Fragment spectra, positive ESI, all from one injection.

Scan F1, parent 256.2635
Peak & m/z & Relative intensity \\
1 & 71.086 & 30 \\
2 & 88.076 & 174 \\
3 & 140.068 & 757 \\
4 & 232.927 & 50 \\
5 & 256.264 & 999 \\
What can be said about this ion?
Ion C16H34NO+, likely [M+H]+ of C16H33NO; structure open. RT 7.4 min.

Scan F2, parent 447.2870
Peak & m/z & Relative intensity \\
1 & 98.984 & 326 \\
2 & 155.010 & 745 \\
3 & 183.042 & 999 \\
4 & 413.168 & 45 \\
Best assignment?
Best ion formula, uncertain: C23H44O6P+. Another ion of the same compound would help confirm this. RT 7.5 min.

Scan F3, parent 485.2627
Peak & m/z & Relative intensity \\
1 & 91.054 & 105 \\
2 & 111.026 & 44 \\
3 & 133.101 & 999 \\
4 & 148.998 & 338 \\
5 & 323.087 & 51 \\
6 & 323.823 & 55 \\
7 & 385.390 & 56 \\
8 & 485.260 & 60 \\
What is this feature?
Best ion formula, uncertain: C23H43NaO7P+. Another ion of the same compound would help confirm this. RT 7.4 min.

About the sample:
Organism: Mus musculus
Instrument: Q Exactive
Extract: methanol-water (1:1)
Material: jejunum
Method: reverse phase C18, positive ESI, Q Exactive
Study: ABX 3D Mouse Plates 1-16
